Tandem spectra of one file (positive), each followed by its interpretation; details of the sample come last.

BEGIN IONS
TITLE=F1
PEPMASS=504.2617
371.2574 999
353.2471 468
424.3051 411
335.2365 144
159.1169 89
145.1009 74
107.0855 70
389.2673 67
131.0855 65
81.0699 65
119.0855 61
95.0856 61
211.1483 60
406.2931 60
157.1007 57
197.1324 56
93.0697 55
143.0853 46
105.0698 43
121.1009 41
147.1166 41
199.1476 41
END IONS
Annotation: Best ion formula, uncertain: C24H42NO8S+. Observed at 5.5 min.

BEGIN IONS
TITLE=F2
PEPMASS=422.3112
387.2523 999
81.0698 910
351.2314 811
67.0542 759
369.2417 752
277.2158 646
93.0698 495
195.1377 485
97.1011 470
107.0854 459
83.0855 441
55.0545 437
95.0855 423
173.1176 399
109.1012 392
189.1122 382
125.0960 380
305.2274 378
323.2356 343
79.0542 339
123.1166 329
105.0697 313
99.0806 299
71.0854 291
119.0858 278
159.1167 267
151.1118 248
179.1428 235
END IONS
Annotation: Composition C21H44NO7+; not identified further. Likely class: Fatty Acyls. This scan alone may not settle the call. Confidence 0.95. Observed at 5.5 min.
Assigned peaks: 277.2158 C18H29O2+ | 195.1377 C12H19O2+ | 189.1122 C9H17O4+ | 179.1428 C12H19O+ | 173.1176 C9H17O3+ | 159.1167 C12H15+ | 151.1118 C10H15O+ | 125.0960 C8H13O+ | 123.1166 C9H15+ | 119.0858 C9H11+ | 109.1012 C8H13+ | 107.0854 C8H11+ | 105.0697 C8H9+ | 99.0806 C6H11O+ | 97.1011 C7H13+ | 95.0855 C7H11+ | 93.0698 C7H9+ | 83.0855 C6H11+ | 81.0698 C6H9+ | 79.0542 C6H7+ | 71.0854 C5H11+ | 67.0542 C5H7+ | 55.0545 C4H7+

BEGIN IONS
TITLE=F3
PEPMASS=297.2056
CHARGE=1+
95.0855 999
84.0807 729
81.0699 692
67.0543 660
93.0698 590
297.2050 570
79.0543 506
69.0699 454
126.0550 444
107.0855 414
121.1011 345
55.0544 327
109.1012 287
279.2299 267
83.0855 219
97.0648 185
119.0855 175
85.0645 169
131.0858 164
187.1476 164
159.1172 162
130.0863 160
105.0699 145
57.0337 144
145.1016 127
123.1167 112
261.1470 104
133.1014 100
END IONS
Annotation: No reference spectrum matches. No formula scored well. Small ions: 133.1014 C10H13+, 123.1167 C9H15+, 121.1011 C9H13+, 119.0855 C9H11+, 109.1012 C8H13+, 107.0855 C8H11+, 105.0699 C8H9+, 97.0648 C6H9O+, 95.0855 C7H11+, 93.0698 C7H9+, 85.0645 C5H9O+, 84.0807 C5H10N+, 83.0855 C6H11+, 81.0699 C6H9+, 79.0543 C6H7+, 69.0699 C5H9+, 67.0543 C5H7+, 57.0337 C3H5O+, 55.0544 C4H7+. Observed at 5.4 min.

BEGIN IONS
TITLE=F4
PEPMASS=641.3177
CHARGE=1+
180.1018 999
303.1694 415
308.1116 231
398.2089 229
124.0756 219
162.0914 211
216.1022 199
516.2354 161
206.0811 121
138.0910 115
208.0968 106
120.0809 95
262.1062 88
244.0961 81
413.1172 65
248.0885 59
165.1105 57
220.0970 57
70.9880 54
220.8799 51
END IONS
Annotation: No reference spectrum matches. No formula scored well. Small ions: 138.0910 C8H12NO+, 124.0756 C7H10NO+, 120.0809 C8H10N+. Observed at 5.5 min.

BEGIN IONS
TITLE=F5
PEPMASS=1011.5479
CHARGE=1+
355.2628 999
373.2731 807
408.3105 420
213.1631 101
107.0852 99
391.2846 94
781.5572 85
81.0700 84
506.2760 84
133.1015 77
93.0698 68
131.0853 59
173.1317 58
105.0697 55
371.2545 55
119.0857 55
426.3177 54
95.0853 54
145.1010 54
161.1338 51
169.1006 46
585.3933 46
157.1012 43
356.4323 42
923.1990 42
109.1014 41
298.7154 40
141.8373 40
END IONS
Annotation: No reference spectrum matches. No formula scored well. Small ions: 173.1317 C13H17+, 145.1010 C11H13+, 133.1015 C10H13+, 131.0853 C10H11+, 119.0857 C9H11+, 107.0852 C8H11+, 105.0697 C8H9+, 95.0853 C7H11+, 93.0698 C7H9+, 81.0700 C6H9+. Observed at 5.6 min.

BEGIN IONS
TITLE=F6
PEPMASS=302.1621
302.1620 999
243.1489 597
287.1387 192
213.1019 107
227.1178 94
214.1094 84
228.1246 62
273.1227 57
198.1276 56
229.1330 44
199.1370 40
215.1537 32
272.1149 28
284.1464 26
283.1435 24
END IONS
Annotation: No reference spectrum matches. No formula scored well. Observed at 5.6 min.

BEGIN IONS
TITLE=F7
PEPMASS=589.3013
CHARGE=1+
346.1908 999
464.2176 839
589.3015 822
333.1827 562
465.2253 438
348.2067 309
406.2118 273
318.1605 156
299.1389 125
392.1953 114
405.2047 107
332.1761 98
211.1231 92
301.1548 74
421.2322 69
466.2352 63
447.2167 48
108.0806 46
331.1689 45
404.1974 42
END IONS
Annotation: C33H41N4O6+; most likely C33H40N4O6 as [M+H]+. No structure assigned. Likely class: Tetrapyrroles and derivatives. Confidence 0.85. Observed at 5.4 min.
Possible structures for C33H40N4O6 [M+H]+ (probability): CC=C1C(=CC2=NC(=Cc3[nH]c(CC4NC(=O)C(CC)=C4C)c(C)c3CCC(=O)O)C(CCC(=O)O)=C2C)NC(=O)C1C (in silico) 0.10 | other 0.90
Assigned peaks: 589.3015 C33H41N4O6+ (precursor) | 464.2176 C26H30N3O5+ | 447.2167 C28H31O5+ | 421.2322 C22H33N2O6+ | 406.2118 C24H28N3O3+ | 405.2047 C26H29O4+ | 404.1974 C24H26N3O3+ | 392.1953 C23H26N3O3+ | 348.2067 C22H26N3O+ | 346.1908 C22H24N3O+ | 333.1827 C21H23N3O+• | 332.1761 C21H22N3O+ | 331.1689 C23H23O2+ | 318.1605 C20H20N3O+ | 301.1548 C17H21N2O3+ | 299.1389 C17H19N2O3+ | 211.1231 C14H15N2+ | 108.0806 C7H10N+

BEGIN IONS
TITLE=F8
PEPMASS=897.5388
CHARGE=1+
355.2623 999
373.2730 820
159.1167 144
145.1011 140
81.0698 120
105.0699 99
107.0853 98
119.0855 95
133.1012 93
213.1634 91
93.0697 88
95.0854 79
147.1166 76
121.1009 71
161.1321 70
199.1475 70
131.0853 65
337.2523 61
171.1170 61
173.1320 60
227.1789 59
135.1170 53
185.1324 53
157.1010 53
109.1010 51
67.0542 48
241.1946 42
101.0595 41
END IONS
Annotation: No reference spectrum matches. No formula scored well. Small ions: 173.1320 C13H17+, 171.1170 C13H15+, 161.1321 C12H17+, 159.1167 C12H15+, 157.1010 C12H13+, 147.1166 C11H15+, 145.1011 C11H13+, 135.1170 C10H15+, 133.1012 C10H13+, 131.0853 C10H11+, 121.1009 C9H13+, 119.0855 C9H11+, 109.1010 C8H13+, 107.0853 C8H11+, 105.0699 C8H9+, 95.0854 C7H11+, 93.0697 C7H9+, 81.0698 C6H9+. Observed at 5.6 min.

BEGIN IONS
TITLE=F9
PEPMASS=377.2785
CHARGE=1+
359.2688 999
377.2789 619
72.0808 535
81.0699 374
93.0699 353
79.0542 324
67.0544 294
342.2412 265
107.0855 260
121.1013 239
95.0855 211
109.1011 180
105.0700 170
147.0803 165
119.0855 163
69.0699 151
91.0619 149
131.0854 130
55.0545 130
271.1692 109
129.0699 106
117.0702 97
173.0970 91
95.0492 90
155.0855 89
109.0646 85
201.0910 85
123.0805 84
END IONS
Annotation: C22H37N2O3+; most likely C22H36N2O3 as [M+H]+. No structure assigned. Confidence 0.90. Observed at 5.4 min.
Assigned peaks: 377.2789 C22H37N2O3+ (precursor) | 359.2688 C22H35N2O2+ loss of H2O | 342.2412 C22H32NO2+ loss of H2O + NH3 | 201.0910 C13H13O2+ | 155.0855 C12H11+ | 147.0803 C10H11O+ | 131.0854 C10H11+ | 129.0699 C10H9+ | 123.0805 C8H11O+ | 121.1013 C9H13+ | 119.0855 C9H11+ | 117.0702 C9H9+ | 109.1011 C8H13+ | 109.0646 C7H9O+ | 107.0855 C8H11+ | 105.0700 C8H9+ | 95.0855 C7H11+ | 95.0492 C6H7O+ | 93.0699 C7H9+ | 81.0699 C6H9+ | 79.0542 C6H7+ | 72.0808 C4H10N+ | 69.0699 C5H9+ | 67.0544 C5H7+ | 55.0545 C4H7+

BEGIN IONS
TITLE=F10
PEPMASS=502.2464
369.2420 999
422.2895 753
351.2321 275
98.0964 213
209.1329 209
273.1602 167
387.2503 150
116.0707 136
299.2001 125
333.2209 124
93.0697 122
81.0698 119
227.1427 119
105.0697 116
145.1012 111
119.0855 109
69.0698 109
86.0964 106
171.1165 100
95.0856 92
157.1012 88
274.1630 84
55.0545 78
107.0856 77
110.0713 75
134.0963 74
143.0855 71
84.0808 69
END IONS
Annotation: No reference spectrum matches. No formula scored well. Mass differences fit SO3 to 422.2895. Small ions: 171.1165 C13H15+, 157.1012 C12H13+, 145.1012 C11H13+, 143.0855 C11H11+, 134.0963 C9H12N+, 119.0855 C9H11+, 116.0707 C5H10NO2+, 110.0713 C5H8N3+, 107.0856 C8H11+, 105.0697 C8H9+, 98.0964 C6H12N+, 95.0856 C7H11+, 93.0697 C7H9+, 86.0964 C5H12N+, 84.0808 C5H10N+, 81.0698 C6H9+, 69.0698 C5H9+, 55.0545 C4H7+. Observed at 5.4 min.

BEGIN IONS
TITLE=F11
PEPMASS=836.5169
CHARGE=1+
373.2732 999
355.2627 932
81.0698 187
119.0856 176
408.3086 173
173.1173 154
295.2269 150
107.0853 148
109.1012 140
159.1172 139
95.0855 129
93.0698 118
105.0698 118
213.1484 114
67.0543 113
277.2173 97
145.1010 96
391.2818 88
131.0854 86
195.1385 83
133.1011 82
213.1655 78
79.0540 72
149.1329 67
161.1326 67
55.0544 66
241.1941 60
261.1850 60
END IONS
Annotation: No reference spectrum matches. No formula scored well. Small ions: 173.1173 C9H17O3+, 161.1326 C12H17+, 159.1172 C12H15+, 149.1329 C11H17+, 145.1010 C11H13+, 133.1011 C10H13+, 131.0854 C10H11+, 119.0856 C9H11+, 109.1012 C8H13+, 107.0853 C8H11+, 105.0698 C8H9+, 95.0855 C7H11+, 93.0698 C7H9+, 81.0698 C6H9+, 79.0540 C6H7+, 67.0543 C5H7+, 55.0544 C4H7+. Observed at 5.6 min.

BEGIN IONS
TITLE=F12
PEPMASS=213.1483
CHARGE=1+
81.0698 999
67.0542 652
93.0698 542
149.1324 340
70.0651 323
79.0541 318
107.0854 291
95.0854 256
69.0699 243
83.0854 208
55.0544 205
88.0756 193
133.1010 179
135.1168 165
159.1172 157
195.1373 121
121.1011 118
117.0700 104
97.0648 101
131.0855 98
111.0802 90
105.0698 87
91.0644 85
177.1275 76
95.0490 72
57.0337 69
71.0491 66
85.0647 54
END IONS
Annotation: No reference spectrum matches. No formula scored well. Mass differences fit H2O to 195.1373, 3 H2O to 159.1172, CH2O2 + H2O to 149.1324. Small ions: 149.1324 C11H17+, 135.1168 C10H15+, 121.1011 C9H13+, 111.0802 C7H11O+, 107.0854 C8H11+, 97.0648 C6H9O+, 95.0854 C7H11+, 95.0490 C6H7O+, 93.0698 C7H9+, 85.0647 C5H9O+, 83.0854 C6H11+, 81.0698 C6H9+, 79.0541 C6H7+, 71.0491 C4H7O+, 69.0699 C5H9+, 67.0542 C5H7+, 57.0337 C3H5O+, 55.0544 C4H7+. Observed at 5.6 min.

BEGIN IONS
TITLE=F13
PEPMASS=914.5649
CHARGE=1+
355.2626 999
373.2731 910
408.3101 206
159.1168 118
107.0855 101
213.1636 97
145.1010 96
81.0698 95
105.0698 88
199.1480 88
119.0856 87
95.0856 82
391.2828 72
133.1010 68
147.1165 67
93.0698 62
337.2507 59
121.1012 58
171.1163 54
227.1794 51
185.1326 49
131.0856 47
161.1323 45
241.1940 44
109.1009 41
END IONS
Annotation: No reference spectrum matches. No formula scored well. Small ions: 171.1163 C13H15+, 159.1168 C12H15+, 147.1165 C11H15+, 145.1010 C11H13+, 133.1010 C10H13+, 121.1012 C9H13+, 119.0856 C9H11+, 107.0855 C8H11+, 105.0698 C8H9+, 95.0856 C7H11+, 93.0698 C7H9+, 81.0698 C6H9+. Observed at 5.6 min.

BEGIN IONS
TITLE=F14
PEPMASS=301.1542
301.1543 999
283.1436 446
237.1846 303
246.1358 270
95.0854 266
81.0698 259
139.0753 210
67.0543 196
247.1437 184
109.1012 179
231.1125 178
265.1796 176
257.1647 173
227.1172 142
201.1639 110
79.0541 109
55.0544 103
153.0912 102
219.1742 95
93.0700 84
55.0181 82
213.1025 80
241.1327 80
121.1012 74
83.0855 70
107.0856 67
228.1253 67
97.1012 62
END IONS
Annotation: C17H21N2O3+; most likely C17H20N2O3 as [M+H]+. No structure assigned. Confidence 0.77. Observed at 5.6 min.
Possible structures for C17H20N2O3 [M+H]+ (probability): C=CC1=C(C)C(=O)NC1=CC1=NC(C)C(CCC(=O)O)=C1C 0.17 | C=CC1=C(C)C(=Cc2[nH]c(C)c(CCC(=O)O)c2C)NC1=O 0.06 | other 0.77
Assigned peaks: 301.1543 C17H21N2O3+ (precursor) | 283.1436 C17H19N2O2+ loss of H2O | 257.1647 C16H21N2O+ loss of CO2 | 247.1437 C14H19N2O2+ loss of C3H2O | 246.1358 C14H18N2O2+• | 241.1327 C15H17N2O+ loss of C2H4O2 | 231.1125 C13H15N2O2+ loss of C4H6O | 228.1253 C14H16N2O+• | 227.1172 C14H15N2O+ loss of C3H6O2 | 213.1025 C13H13N2O+ loss of C4H8O2 | 201.1639 C15H21+ loss of C2N2O3 | 153.0912 C9H13O2+ | 139.0753 C8H11O2+ | 121.1012 C9H13+ | 109.1012 C8H13+ | 107.0856 C8H11+ | 97.1012 C7H13+ | 95.0854 C7H11+ | 93.0700 C7H9+ | 83.0855 C6H11+ | 81.0698 C6H9+ | 79.0541 C6H7+ | 67.0543 C5H7+ | 55.0544 C4H7+ | 55.0181 C3H3O+

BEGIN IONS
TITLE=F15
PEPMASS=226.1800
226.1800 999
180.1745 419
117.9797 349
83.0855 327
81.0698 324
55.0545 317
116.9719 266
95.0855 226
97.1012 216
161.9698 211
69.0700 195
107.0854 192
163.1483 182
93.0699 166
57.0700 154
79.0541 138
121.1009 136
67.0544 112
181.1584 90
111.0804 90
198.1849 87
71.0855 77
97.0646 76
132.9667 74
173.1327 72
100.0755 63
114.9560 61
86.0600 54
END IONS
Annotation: Best ion formula, uncertain: C13H24NO2+. Confidence 0.81. Observed at 5.4 min.
Possible structures for C13H25NO3 [M+H-H2O]+ (probability): 13-amino-13-oxotridecanoic acid, NC(=O)CCCCCCCCCCCC(=O)O (in silico) 0.11 | other 0.89
Assigned peaks: 226.1800 C13H24NO2+ (precursor) | 198.1849 C12H24NO+ loss of CO | 181.1584 C12H21O+ loss of CH3NO | 180.1745 C12H22N+ loss of CH2O2 | 173.1327 C13H17+ loss of 2 H2O + NH3 | 163.1483 C12H19+ loss of CH5NO2 | 121.1009 C9H13+ | 111.0804 C7H11O+ | 107.0854 C8H11+ | 100.0755 C5H10NO+ | 97.1012 C7H13+ | 97.0646 C6H9O+ | 95.0855 C7H11+ | 93.0699 C7H9+ | 86.0600 C4H8NO+ | 83.0855 C6H11+ | 81.0698 C6H9+ | 79.0541 C6H7+ | 71.0855 C5H11+ | 69.0700 C5H9+ | 67.0544 C5H7+ | 57.0700 C4H9+ | 55.0545 C4H7+

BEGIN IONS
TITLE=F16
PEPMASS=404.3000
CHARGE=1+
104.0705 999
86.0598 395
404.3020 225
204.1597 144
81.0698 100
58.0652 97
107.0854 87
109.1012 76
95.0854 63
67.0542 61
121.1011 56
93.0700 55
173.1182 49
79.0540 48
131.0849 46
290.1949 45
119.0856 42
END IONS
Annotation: Best ion formula, uncertain: C21H42NO6+. This scan alone may not settle the call. Confidence 0.87. Observed at 5.4 min.
Assigned peaks: 404.3020 C21H42NO6+ (precursor) | 290.1949 C14H28NO5+ | 204.1597 C10H22NO3+ | 131.0849 C10H11+ | 121.1011 C9H13+ | 119.0856 C9H11+ | 109.1012 C8H13+ | 107.0854 C8H11+ | 104.0705 C4H10NO2+ | 95.0854 C7H11+ | 93.0700 C7H9+ | 86.0598 C4H8NO+ | 81.0698 C6H9+ | 79.0540 C6H7+ | 67.0542 C5H7+ | 58.0652 C3H8N+

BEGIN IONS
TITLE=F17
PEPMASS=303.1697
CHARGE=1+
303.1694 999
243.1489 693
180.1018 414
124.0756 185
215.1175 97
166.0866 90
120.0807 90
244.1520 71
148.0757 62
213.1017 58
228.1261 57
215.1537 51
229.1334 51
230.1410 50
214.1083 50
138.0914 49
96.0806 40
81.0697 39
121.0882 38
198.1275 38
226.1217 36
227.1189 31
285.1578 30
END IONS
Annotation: Tentatively CCC1=C(C)C(=O)NC1=Cc1[nH]c(C)c(CCC(=O)O)c1C or a related isomer (C17H22N2O3, [M+H]+). Confidence 0.51. Observed at 5.6 min.
Possible structures for C17H22N2O3 [M+H]+ (probability): CCC1=C(C)C(=O)NC1=Cc1[nH]c(C)c(CCC(=O)O)c1C 0.36 | CCC1=C(CC)C(=Cc2[nH]cc(CCC(=O)O)c2C)NC1=O 0.03 | other 0.61
Assigned peaks: 303.1694 C17H23N2O3+ (precursor) | 243.1489 C15H19N2O+ loss of C2H4O2 | 229.1334 C14H17N2O+ loss of C3H6O2 | 226.1217 C15H16NO+ loss of C2H7NO2 | 215.1537 C14H19N2+ loss of C3H4O3 | 215.1175 C13H15N2O+ loss of C4H8O2 | 213.1017 C13H13N2O+ loss of C4H10O2 | 198.1275 C14H16N+ | 180.1018 C10H14NO2+ | 166.0866 C9H12NO2+ | 148.0757 C9H10NO+ | 138.0914 C8H12NO+ | 124.0756 C7H10NO+ | 120.0807 C8H10N+ | 96.0806 C6H10N+ | 81.0697 C6H9+

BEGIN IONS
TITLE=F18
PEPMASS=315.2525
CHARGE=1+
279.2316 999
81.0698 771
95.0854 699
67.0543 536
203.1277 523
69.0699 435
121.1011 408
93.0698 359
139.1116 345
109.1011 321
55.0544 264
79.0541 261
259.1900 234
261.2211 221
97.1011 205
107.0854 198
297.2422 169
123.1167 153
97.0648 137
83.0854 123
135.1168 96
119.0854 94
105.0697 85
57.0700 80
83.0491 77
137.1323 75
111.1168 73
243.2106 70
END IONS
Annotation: A weak lead: FA 18:1;O2, C18H34O4, [M+H]+. Confidence 0.55. Observed at 5.4 min.
Assigned peaks: 297.2422 C18H33O3+ loss of H2O | 279.2316 C18H31O2+ loss of 2 H2O | 261.2211 C18H29O+ loss of 3 H2O | 259.1900 C14H27O4+ loss of C4H8 | 243.2106 C18H27+ loss of H8O4 | 203.1277 C10H19O4+ | 139.1116 C9H15O+ | 137.1323 C10H17+ | 135.1168 C10H15+ | 123.1167 C9H15+ | 121.1011 C9H13+ | 119.0854 C9H11+ | 111.1168 C8H15+ | 109.1011 C8H13+ | 107.0854 C8H11+ | 105.0697 C8H9+ | 97.1011 C7H13+ | 97.0648 C6H9O+ | 95.0854 C7H11+ | 93.0698 C7H9+ | 83.0854 C6H11+ | 83.0491 C5H7O+ | 81.0698 C6H9+ | 79.0541 C6H7+ | 69.0699 C5H9+ | 67.0543 C5H7+ | 57.0700 C4H9+ | 55.0544 C4H7+

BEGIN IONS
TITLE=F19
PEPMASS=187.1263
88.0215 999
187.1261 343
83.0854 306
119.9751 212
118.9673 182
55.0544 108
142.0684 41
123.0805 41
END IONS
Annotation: [M+H]+ of C9H18N2S, probably 3-cyclohexyl-1,1-dimethylthiourea, CN(C)C(=S)NC1CCCCC1. Likely class: Thioureas. Confidence 0.73. Observed at 5.5 min.
Possible structures for C9H18N2S [M+H]+ (probability): 3-cyclohexyl-1,1-dimethylthiourea, CN(C)C(=S)NC1CCCCC1 0.73 | other 0.27
Assigned peaks: 187.1261 C9H19N2S+ (precursor) | 142.0684 C7H12NS+ loss of C2H7N | 88.0215 C3H6NS+ loss of C6H13N | 83.0854 C6H11+ | 55.0544 C4H7+

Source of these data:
Species: Mus musculus
Acquired on: Q Exactive
Study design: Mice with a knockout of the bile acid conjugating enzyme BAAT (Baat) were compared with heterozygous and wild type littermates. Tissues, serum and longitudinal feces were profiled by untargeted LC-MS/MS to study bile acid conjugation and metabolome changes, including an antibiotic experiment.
Genotype: heterozygous Baat knockout
Material: feces
Extract: 70% methanol
Dataset: BAAT knockout mouse metabolome
